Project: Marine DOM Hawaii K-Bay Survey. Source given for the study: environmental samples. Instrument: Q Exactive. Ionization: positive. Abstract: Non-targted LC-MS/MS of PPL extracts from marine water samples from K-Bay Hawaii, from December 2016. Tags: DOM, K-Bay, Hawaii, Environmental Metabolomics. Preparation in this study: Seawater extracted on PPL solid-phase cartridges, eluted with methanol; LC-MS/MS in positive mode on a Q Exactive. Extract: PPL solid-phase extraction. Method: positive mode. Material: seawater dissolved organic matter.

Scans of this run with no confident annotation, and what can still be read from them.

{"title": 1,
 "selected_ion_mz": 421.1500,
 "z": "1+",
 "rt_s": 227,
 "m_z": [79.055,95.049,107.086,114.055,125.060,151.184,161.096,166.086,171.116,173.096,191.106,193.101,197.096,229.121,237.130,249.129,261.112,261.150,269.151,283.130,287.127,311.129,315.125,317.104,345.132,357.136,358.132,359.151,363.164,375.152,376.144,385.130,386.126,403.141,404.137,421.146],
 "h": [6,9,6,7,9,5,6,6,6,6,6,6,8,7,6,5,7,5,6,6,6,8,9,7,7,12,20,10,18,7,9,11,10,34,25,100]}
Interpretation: Mass differences fit H2O to 403.141, 2 H2O to 385.130, CH2O2 + H2O to 357.136. By mass alone: 171.116 C13H15+, 125.060 C7H9O2+, 114.055 C5H8NO2+, 107.086 C8H11+, 95.049 C6H7O+, 79.055 C6H7+.

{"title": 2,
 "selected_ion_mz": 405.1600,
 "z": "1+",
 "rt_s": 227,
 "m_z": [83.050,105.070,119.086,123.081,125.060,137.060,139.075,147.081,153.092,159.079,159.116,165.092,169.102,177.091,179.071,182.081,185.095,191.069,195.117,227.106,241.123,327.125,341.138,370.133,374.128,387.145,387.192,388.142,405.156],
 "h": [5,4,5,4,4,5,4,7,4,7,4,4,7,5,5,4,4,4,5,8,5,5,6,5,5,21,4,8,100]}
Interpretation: By mass alone: 169.102 C13H13+, 165.092 C10H13O2+, 125.060 C7H9O2+, 123.081 C8H11O+, 119.086 C9H11+, 105.070 C8H9+, 83.050 C5H7O+.

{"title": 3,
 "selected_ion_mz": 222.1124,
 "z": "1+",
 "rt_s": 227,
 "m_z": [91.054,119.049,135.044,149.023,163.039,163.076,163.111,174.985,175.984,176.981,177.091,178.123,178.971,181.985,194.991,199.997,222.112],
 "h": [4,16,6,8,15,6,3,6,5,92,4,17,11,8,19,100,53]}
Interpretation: Ion formula C12H16NO3+; adduct and structure open. A better scan would help confirm this. Much of the strong signal is not assigned to this ion.

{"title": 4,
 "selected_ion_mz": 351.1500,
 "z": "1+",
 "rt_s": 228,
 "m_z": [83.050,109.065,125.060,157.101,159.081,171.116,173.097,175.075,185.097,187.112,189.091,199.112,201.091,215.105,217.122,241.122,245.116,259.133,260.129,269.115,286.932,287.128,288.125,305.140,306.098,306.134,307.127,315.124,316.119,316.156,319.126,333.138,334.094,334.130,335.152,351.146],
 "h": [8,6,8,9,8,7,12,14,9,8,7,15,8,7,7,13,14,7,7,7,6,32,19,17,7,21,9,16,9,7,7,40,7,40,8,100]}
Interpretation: By mass alone: 171.116 C13H15+, 157.101 C12H13+, 125.060 C7H9O2+, 109.065 C7H9O+, 83.050 C5H7O+.

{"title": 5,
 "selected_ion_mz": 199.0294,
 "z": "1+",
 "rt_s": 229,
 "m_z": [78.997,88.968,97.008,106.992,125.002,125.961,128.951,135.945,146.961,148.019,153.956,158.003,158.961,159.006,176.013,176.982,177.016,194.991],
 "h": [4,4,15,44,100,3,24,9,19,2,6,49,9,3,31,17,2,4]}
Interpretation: Reads as inorganic or metal-containing ion. A better scan would help confirm this.

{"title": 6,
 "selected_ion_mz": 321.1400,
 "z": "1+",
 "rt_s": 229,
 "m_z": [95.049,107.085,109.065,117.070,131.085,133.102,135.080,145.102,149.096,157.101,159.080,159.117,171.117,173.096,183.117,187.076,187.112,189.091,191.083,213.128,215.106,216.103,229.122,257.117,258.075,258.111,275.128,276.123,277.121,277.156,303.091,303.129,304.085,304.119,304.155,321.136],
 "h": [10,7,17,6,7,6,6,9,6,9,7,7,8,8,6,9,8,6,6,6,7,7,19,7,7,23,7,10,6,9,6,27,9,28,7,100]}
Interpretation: By mass alone: 157.101 C12H13+, 131.085 C10H11+, 117.070 C9H9+, 109.065 C7H9O+, 107.085 C8H11+, 95.049 C6H7O+.

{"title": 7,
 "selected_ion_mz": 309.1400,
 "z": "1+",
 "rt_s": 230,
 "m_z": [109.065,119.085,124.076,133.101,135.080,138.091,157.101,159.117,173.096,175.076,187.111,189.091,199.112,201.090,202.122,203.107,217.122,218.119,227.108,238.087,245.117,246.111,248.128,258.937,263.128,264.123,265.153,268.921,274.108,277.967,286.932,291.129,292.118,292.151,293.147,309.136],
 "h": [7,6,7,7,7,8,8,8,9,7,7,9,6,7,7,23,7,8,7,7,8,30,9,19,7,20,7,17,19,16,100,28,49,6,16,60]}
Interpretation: By mass alone: 157.101 C12H13+, 124.076 C7H10NO+, 119.085 C9H11+.

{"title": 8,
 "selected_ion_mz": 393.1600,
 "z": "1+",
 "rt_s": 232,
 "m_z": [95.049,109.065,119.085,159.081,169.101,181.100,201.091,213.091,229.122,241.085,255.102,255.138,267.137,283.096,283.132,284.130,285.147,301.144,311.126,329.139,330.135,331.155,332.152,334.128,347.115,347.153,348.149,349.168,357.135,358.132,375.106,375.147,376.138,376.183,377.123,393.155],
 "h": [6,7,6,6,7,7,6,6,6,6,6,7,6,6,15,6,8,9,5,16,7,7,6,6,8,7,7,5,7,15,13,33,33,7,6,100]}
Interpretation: By mass alone: 169.101 C13H13+, 119.085 C9H11+, 109.065 C7H9O+, 95.049 C6H7O+.

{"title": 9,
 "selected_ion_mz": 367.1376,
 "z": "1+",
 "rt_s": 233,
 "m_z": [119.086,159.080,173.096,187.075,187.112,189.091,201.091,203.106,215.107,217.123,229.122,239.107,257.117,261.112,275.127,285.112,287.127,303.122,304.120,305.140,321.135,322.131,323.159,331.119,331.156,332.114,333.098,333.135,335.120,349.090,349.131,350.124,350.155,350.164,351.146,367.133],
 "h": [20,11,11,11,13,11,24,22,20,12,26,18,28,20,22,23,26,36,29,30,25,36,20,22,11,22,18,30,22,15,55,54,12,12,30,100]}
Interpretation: Probably not a sample metabolite as such: calcium adduct ion, CaC15H28O6Na+.

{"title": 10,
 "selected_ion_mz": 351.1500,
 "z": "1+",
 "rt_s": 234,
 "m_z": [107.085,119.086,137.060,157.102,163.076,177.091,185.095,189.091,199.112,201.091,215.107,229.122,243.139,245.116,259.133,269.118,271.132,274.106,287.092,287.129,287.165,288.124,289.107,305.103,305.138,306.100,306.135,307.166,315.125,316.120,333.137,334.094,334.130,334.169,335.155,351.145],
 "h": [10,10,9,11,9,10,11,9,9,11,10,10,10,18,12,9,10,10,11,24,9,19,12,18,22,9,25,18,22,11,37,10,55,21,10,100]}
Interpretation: By mass alone: 157.102 C12H13+, 119.086 C9H11+, 107.085 C8H11+.

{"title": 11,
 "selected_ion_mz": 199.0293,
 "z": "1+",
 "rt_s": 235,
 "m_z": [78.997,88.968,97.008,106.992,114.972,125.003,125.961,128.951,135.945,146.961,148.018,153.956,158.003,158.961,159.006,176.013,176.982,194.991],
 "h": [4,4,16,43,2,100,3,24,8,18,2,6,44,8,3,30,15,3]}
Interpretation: Reads as inorganic or metal-containing ion. A better scan would help confirm this.

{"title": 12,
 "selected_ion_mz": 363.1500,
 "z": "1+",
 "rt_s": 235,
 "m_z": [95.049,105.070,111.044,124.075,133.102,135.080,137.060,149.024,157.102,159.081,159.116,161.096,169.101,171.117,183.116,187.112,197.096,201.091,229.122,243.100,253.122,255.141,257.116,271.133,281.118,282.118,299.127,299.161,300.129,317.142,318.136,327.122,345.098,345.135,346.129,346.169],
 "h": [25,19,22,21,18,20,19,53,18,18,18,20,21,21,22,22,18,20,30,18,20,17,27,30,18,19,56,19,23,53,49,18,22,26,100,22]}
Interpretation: By mass alone: 171.117 C13H15+, 169.101 C13H13+, 159.116 C12H15+, 157.102 C12H13+, 135.080 C9H11O+, 133.102 C10H13+, 111.044 C6H7O2+, 105.070 C8H9+, 95.049 C6H7O+.

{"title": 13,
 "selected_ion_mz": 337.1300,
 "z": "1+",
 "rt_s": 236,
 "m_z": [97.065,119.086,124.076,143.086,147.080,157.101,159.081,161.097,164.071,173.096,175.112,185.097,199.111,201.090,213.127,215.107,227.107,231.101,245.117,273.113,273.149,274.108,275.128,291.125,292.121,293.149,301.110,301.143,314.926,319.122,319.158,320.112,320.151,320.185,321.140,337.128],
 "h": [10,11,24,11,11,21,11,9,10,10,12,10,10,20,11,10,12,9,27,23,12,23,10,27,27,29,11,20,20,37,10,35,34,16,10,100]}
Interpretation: Probably not a sample metabolite as such: calcium adduct ion, CaC14H23N3O4+.

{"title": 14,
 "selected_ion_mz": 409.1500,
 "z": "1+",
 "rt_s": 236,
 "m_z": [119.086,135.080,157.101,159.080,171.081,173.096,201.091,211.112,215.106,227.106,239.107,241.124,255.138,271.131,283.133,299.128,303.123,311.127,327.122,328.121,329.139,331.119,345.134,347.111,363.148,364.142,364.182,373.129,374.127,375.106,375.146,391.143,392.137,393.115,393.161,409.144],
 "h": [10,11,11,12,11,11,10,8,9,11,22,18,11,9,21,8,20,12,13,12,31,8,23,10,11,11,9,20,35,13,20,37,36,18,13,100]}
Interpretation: Mass differences fit 2 H2O to 373.129, CH2O2 + H2O to 345.134. By mass alone: 157.101 C12H13+, 135.080 C9H11O+, 119.086 C9H11+.

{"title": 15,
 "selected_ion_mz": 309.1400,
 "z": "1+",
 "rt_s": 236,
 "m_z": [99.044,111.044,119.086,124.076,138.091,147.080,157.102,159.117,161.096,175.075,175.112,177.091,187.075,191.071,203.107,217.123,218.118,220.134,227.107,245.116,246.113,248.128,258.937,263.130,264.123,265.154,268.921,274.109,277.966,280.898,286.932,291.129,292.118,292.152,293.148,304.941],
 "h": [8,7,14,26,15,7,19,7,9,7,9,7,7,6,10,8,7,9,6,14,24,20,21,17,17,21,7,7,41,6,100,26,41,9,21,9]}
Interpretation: Mass differences fit H2O to 291.129. By mass alone: 157.102 C12H13+, 119.086 C9H11+, 99.044 C5H7O2+.

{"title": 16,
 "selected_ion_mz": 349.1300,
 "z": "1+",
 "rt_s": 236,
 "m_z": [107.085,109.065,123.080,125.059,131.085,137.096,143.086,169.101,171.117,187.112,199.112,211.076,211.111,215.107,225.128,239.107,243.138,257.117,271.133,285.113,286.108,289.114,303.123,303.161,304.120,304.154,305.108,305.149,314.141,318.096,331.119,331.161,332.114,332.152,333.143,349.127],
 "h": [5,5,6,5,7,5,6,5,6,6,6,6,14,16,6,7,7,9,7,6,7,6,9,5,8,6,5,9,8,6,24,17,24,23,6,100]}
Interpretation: Mass differences fit CH2O2 + H2O to 285.113. By mass alone: 171.117 C13H15+, 169.101 C13H13+, 143.086 C11H11+, 137.096 C9H13O+, 131.085 C10H11+, 123.080 C8H11O+, 109.065 C7H9O+, 107.085 C8H11+.
